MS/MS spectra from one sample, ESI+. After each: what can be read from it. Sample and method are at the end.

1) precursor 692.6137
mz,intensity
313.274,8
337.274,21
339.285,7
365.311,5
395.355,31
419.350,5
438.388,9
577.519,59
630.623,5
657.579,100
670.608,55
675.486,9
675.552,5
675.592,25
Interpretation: Likely inorganic or metal-containing ion. Retention time: 8.7 min.

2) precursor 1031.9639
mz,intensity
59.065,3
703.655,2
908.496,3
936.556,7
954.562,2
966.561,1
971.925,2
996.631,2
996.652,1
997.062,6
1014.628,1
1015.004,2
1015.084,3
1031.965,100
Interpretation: The ion is C65H127N2O6+. Another ion of the same compound would help confirm this. Retention time: 12.0 min.

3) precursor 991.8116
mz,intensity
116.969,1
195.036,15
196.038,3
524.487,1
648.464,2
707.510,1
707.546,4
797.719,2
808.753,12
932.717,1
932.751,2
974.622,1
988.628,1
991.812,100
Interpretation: Tentative composition C60H111O10+. Another ion of the same compound would help confirm this. Retention time: 9.4 min.

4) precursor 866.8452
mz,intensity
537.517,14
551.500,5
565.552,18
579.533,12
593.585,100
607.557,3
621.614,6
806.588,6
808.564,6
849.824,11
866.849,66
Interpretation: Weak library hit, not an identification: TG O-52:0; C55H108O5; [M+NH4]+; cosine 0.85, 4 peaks. Precursor loses NH3 to 849.824. Retention time: 11.5 min.

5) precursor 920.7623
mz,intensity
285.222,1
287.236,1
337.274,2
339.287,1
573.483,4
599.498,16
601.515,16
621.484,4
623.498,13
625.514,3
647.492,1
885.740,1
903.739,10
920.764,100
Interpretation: The ion is C59H102NO6+. Retention time: 10.1 min.

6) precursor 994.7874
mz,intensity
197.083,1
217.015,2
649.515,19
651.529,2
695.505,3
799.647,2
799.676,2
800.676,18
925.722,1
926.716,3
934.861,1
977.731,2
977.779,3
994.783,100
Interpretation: The ion is C65H104NO6+. Retention time: 10.1 min.
Peak assignments: m/z 695.505 C47H67O4+ | m/z 926.716 C64H94O4+• | m/z 977.779 C65H103NO5+• | m/z 994.783 C65H104NO6+ precursor

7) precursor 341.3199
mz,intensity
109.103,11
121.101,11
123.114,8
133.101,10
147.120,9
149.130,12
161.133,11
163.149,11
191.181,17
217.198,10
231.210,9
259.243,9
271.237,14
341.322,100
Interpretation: Fragments with one fitting formula: 163.149 C12H19+, 161.133 C12H17+, 121.101 C9H13+. Retention time: 9.5 min.

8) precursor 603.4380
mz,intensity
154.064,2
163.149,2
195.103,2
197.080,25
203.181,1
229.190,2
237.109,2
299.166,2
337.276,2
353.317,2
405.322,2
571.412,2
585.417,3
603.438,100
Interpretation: Fragments with one fitting formula: 163.149 C12H19+. Retention time: 9.6 min.

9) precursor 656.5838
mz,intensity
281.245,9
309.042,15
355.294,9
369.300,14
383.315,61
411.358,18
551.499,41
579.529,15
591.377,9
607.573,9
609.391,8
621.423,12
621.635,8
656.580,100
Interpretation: The ion is C39H78NO6+. A better scan would help confirm this. Retention time: 8.9 min.

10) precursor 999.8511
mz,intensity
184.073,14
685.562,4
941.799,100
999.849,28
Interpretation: Tentative composition C58H115N2O10+. Retention time: 9.0 min.
Peak assignments: m/z 184.073 C9H12O4+• | m/z 941.799 C56H109O10+ (loss of C2H6N2) | m/z 999.849 C58H115N2O10+ precursor

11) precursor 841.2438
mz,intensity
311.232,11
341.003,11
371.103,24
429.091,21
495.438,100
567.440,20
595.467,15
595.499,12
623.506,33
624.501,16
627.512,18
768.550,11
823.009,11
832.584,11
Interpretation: Likely siloxane background ion. A better scan would help confirm this. Retention time: 9.8 min.

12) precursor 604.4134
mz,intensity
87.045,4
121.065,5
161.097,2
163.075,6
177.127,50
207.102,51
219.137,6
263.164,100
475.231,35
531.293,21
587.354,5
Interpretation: Ranked ion formulas (unconfirmed): C33H59NNaO7+ 0.08. Retention time: 19.2 min.

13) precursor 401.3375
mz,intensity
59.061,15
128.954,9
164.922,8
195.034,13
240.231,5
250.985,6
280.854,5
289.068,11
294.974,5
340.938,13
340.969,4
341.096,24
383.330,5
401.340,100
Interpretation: Precursor loses H2O to 383.330. Fragments with one fitting formula: 59.061 C2H7N2+. Retention time: 17.9 min.

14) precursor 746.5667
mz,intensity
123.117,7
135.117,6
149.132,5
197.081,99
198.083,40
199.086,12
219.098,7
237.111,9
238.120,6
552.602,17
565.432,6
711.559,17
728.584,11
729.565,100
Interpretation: Fragments with one fitting formula: 149.132 C11H17+, 135.117 C10H15+, 123.117 C9H15+. Retention time: 9.0 min.

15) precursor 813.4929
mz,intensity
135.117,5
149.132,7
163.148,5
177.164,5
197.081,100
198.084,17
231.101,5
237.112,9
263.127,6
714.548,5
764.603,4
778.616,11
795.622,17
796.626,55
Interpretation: Fragments with one fitting formula: 149.132 C11H17+, 135.117 C10H15+. Retention time: 9.5 min.

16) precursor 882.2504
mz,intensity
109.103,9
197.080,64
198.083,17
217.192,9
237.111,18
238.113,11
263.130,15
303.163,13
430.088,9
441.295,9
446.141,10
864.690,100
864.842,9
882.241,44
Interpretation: Not annotated. Retention time: 9.9 min.

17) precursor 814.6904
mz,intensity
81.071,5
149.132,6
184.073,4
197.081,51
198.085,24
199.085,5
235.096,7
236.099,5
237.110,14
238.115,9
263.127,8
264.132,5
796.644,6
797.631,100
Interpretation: The ion is C51H92NO6+. A better scan would help confirm this. Retention time: 9.4 min.

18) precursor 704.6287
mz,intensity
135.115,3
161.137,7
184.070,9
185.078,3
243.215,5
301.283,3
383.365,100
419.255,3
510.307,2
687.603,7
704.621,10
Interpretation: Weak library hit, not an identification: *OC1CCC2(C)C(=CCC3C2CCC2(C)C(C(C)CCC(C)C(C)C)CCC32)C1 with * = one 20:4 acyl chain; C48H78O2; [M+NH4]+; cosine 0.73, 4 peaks. Retention time: 10.8 min.

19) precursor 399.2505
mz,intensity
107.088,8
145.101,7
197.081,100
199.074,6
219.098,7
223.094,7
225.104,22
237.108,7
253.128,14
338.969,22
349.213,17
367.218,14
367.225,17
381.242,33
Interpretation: Ranked ion formulas (unconfirmed): C23H36NaO4+ 0.09. Precursor loses H2O to 381.242, CH4O to 367.225. Fragments with one fitting formula: 145.101 C11H13+. Retention time: 9.6 min.

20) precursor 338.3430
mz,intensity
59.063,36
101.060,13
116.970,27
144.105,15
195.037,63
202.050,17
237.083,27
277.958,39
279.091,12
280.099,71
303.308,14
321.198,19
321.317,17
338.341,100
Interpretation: Precursor loses NH3 to 321.317, H2O + NH3 to 303.308. Retention time: 14.5 min.

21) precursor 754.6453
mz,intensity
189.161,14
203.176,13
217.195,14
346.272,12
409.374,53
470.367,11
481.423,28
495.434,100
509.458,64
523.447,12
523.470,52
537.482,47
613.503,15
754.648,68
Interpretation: Unassigned. Retention time: 9.8 min.

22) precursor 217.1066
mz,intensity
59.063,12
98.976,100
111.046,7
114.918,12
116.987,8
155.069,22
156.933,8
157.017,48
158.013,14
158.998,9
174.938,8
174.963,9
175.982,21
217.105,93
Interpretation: Tentative composition C10H17O5+. This spectrum alone may not be enough to confirm it. Retention time: 18.3 min.

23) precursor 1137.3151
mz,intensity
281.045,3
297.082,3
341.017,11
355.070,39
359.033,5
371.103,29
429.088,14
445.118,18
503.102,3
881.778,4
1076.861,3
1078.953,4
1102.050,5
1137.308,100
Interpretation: Likely siloxane background ion. Retention time: 10.7 min.

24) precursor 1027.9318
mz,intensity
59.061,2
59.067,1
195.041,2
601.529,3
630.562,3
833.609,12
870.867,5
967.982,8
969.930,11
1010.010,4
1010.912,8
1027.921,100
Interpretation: The ion is C65H123N2O6+. Another ion of the same compound would help confirm this. Retention time: 11.5 min.
Peak assignments: m/z 59.061 C2H7N2+ | m/z 195.041 C8H7N2O4+ | m/z 601.529 C38H69N2O3+ | m/z 630.562 C41H74O4+• | m/z 870.867 C58H112NO3+ (loss of C7H11NO3) | m/z 969.930 C63H121N2O4+ (loss of C2H2O2) | m/z 1010.912 C65H120NO6+ (loss of NH3)

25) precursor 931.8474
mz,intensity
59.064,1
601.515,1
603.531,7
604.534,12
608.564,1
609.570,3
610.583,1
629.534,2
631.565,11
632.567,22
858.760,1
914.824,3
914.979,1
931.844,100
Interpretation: Tentative composition C58H111N2O6+. Another ion of the same compound would help confirm this. Retention time: 10.8 min.
Peak assignments: m/z 601.515 C34H69N2O6+ | m/z 604.534 C38H70NO4+ | m/z 608.564 C38H74NO4+ | m/z 858.760 C54H100NO6+ (loss of C4H11N) | m/z 914.824 C58H108NO6+ (loss of NH3) | m/z 931.844 C58H111N2O6+ precursor

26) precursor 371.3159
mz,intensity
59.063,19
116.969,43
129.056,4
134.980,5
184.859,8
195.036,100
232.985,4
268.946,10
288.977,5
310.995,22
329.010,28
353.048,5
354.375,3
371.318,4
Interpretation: Tentative composition C22H43O4+. This spectrum alone may not be enough to confirm it. Much of the strong signal is not assigned to this ion. Retention time: 14.4 min.

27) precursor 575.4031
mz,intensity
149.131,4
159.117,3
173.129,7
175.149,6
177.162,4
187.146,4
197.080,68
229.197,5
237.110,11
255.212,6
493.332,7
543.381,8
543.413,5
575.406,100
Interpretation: Precursor loses CH4O to 543.381. Fragments with one fitting formula: 159.117 C12H15+. Retention time: 9.5 min.

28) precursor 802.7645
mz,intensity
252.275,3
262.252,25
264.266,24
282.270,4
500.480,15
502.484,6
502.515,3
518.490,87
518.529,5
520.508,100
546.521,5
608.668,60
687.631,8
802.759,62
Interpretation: Tentative composition C52H100NO4+. A better scan would help confirm this. Retention time: 9.8 min.
Peak assignments: m/z 262.252 C18H32N+ | m/z 502.484 C30H64NO4+ | m/z 518.490 C34H64NO2+ | m/z 518.529 C35H68NO+ | m/z 520.508 C34H66NO2+ | m/z 546.521 C36H68NO2+ | m/z 608.668 C41H86NO+ (loss of C11H14O3) | m/z 687.631 C45H83O4+ (loss of C7H17N) | m/z 802.759 C52H100NO4+ precursor
Structure candidates for C52H99NO4 [M+H]+, most likely first: CCCCCCCCC=CCCCCCCCC(=O)OCC(NC(=O)CCCCCCCCCCCCCCC)C(O)C=CCCCCCCCCCCCCC (33%) | CCCCCCCCC=CCCCCCCCC(=O)NC(COC(=O)CCCCCCCCCCCCCCC)C(O)C=CCCCCCCCCCCCCC (10%) | something else (57%)

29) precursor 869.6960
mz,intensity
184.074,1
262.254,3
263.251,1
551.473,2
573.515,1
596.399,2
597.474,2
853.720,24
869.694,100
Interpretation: Tentative composition C53H98KO6+. Another ion of the same compound would help confirm this. Retention time: 10.5 min.

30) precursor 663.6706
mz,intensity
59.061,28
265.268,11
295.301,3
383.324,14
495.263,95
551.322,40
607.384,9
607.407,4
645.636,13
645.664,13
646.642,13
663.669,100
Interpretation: Precursor loses H2O to 645.664. Fragments with one fitting formula: 59.061 C2H7N2+. Retention time: 9.4 min.

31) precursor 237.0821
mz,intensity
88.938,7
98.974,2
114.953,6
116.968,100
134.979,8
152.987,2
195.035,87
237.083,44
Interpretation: Probably not a sample metabolite as such: calcium adduct ion, CaC8H21O3S+. Retention time: 9.9 min.

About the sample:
Source: Mus musculus
Method: positive ion mode
Health: diabetic
Genotype: db/db diabetic
Material: Kidney
Data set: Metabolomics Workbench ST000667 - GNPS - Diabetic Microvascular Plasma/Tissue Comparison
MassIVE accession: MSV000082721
